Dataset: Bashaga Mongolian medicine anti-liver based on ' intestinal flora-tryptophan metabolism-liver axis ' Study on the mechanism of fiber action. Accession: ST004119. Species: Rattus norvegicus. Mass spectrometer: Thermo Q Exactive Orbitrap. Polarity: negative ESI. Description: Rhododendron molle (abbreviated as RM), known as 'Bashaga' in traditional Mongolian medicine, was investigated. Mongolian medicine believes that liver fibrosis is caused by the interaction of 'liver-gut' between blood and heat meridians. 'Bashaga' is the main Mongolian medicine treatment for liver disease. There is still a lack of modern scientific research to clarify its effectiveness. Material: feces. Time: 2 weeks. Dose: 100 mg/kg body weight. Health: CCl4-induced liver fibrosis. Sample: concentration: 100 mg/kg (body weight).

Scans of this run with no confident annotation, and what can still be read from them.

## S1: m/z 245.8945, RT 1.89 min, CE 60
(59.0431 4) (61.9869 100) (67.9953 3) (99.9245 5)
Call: Likely inorganic or metal-containing ion. (p = 0.80)

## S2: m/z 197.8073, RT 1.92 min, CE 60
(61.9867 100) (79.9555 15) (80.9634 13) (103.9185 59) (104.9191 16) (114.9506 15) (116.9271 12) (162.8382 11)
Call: Likely inorganic or metal-containing ion. (p = 0.80)

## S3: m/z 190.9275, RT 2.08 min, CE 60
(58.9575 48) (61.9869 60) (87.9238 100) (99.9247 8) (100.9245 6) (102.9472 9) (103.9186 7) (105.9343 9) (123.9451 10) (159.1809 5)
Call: Likely inorganic or metal-containing ion. (p = 0.80)

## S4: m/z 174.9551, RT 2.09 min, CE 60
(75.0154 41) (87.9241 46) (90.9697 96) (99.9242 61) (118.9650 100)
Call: Likely inorganic or metal-containing ion. (p = 0.65)

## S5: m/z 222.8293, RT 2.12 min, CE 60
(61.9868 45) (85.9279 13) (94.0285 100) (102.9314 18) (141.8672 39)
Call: Likely inorganic or metal-containing ion. This scan alone may not settle the call. (p = 0.78)

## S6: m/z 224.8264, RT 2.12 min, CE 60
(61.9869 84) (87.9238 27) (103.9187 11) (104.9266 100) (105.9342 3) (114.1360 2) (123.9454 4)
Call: Likely inorganic or metal-containing ion. (p = 0.80)

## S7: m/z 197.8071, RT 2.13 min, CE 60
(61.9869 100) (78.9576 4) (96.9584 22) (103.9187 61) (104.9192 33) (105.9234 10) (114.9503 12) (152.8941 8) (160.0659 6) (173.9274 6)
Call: Likely inorganic or metal-containing ion. (p = 0.80)

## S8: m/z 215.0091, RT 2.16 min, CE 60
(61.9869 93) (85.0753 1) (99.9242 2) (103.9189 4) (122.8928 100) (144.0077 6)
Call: Likely inorganic or metal-containing ion. (p = 0.80)

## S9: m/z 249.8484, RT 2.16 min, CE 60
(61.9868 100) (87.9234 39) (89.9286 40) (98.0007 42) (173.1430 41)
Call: Likely inorganic or metal-containing ion. (p = 0.65)

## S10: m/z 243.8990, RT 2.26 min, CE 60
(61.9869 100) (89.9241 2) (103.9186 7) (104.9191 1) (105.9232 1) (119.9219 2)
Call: Likely inorganic or metal-containing ion. This scan alone may not settle the call. (p = 0.78)

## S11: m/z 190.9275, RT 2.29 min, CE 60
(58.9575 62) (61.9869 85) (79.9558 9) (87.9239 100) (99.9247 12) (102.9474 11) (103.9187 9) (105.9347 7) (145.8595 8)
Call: Likely inorganic or metal-containing ion. (p = 0.80)

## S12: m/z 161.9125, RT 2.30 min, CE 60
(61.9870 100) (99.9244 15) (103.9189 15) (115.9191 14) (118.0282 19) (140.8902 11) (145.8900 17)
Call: Likely inorganic or metal-containing ion. (p = 0.80)

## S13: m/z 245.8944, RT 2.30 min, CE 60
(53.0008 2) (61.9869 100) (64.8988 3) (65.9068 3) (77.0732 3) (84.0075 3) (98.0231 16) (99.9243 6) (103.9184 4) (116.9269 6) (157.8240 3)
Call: Likely inorganic or metal-containing ion. (p = 0.80)

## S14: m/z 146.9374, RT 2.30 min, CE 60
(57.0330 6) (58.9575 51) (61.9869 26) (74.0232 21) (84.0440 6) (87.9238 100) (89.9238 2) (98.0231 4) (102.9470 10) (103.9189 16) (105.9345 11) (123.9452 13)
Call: Likely inorganic or metal-containing ion. (p = 0.80)

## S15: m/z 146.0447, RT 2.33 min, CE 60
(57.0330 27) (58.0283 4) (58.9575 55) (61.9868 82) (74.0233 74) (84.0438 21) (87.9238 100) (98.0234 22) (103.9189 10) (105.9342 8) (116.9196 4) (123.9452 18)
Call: Likely inorganic or metal-containing ion. (p = 0.80)
